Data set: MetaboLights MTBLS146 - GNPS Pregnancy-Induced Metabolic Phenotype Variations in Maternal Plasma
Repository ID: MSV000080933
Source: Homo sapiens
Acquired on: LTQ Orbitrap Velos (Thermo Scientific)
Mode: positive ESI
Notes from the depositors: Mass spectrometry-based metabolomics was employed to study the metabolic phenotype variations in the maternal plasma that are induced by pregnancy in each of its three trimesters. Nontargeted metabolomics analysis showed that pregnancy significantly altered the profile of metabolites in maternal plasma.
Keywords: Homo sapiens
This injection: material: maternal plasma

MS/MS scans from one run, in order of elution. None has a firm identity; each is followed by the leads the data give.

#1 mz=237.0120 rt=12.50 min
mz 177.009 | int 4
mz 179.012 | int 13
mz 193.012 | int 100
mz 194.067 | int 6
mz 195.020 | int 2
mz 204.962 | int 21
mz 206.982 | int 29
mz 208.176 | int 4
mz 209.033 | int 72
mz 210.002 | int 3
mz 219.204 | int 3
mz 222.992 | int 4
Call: Reads as inorganic or metal-containing ion. A better scan would help confirm this. (p = 0.78)

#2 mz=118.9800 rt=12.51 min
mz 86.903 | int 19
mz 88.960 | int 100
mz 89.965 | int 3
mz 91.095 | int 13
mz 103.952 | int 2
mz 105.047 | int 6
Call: Reads as inorganic or metal-containing ion. A better scan would help confirm this. (p = 0.78)

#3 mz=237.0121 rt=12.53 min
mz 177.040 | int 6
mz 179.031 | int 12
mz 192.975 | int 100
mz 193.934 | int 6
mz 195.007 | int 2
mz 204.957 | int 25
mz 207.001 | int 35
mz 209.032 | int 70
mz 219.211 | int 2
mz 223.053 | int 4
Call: Reads as inorganic or metal-containing ion. A better scan would help confirm this. (p = 0.78)

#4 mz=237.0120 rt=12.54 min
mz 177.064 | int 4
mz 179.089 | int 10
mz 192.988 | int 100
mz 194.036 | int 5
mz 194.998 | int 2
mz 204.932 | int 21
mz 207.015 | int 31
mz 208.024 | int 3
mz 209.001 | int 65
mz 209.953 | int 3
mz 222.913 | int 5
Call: Reads as inorganic or metal-containing ion. A better scan would help confirm this. (p = 0.68)

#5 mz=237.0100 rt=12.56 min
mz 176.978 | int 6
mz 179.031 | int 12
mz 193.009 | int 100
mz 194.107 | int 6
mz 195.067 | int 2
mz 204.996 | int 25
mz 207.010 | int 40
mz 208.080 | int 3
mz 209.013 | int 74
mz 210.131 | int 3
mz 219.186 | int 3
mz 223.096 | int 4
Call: Reads as inorganic or metal-containing ion. A better scan would help confirm this. (p = 0.74)

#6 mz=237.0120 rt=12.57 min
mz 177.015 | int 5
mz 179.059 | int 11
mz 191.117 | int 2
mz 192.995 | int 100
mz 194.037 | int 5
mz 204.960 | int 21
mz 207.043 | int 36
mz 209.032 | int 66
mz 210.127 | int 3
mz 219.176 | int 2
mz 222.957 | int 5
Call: Reads as inorganic or metal-containing ion. A better scan would help confirm this. (p = 0.78)

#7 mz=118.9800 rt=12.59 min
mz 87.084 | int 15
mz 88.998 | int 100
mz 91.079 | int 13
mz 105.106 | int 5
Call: Reads as inorganic or metal-containing ion. A better scan would help confirm this. (p = 0.78)

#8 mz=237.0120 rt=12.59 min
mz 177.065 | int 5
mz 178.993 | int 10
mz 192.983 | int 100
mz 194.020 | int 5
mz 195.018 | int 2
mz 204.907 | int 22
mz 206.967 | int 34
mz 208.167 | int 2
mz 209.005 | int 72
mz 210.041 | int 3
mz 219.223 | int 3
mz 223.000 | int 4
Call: Reads as inorganic or metal-containing ion. A better scan would help confirm this. (p = 0.77)

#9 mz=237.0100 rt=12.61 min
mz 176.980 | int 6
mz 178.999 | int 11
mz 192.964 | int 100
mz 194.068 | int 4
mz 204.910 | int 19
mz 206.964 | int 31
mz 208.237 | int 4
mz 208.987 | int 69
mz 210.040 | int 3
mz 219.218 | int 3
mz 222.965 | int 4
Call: Reads as inorganic or metal-containing ion. (p = 0.80)

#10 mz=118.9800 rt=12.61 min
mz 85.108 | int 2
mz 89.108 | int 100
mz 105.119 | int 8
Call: Reads as inorganic or metal-containing ion. A better scan would help confirm this. (p = 0.78)

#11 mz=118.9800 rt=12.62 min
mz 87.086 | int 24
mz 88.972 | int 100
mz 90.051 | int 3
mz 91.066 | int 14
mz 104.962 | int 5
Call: Reads as inorganic or metal-containing ion. A better scan would help confirm this. (p = 0.78)

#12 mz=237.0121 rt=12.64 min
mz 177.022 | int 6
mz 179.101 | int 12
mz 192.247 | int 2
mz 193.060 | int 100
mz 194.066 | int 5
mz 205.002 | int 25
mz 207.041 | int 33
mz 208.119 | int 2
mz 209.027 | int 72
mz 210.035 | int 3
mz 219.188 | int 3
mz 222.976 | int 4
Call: Reads as inorganic or metal-containing ion. A better scan would help confirm this. (p = 0.78)

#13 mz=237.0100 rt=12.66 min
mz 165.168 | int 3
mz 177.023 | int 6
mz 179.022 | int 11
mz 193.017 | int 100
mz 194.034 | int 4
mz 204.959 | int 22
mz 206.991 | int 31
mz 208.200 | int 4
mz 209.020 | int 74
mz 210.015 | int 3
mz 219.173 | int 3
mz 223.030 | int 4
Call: Reads as inorganic or metal-containing ion. A better scan would help confirm this. (p = 0.70)

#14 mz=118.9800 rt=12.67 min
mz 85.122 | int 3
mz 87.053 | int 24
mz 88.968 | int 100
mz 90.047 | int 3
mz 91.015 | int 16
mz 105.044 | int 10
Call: Reads as inorganic or metal-containing ion. A better scan would help confirm this. (p = 0.78)

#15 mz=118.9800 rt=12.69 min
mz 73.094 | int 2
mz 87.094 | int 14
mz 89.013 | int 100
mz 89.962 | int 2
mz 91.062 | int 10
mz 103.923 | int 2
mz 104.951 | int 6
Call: Reads as inorganic or metal-containing ion. A better scan would help confirm this. (p = 0.78)

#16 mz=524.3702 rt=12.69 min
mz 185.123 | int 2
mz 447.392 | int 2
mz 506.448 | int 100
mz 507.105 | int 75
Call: Tentative composition C26H55NO7P+. Much of the strong signal is not assigned to this ion.

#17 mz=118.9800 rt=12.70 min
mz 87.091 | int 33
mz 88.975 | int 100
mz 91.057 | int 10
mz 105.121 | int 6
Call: Reads as inorganic or metal-containing ion. A better scan would help confirm this. (p = 0.78)

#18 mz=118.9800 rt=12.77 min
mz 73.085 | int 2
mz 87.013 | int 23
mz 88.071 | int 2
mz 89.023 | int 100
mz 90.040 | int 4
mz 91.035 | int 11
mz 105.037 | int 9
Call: Reads as inorganic or metal-containing ion. A better scan would help confirm this. (p = 0.78)

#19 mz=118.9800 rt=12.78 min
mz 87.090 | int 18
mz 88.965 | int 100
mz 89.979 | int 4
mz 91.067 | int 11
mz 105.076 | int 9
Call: Reads as inorganic or metal-containing ion. A better scan would help confirm this. (p = 0.78)
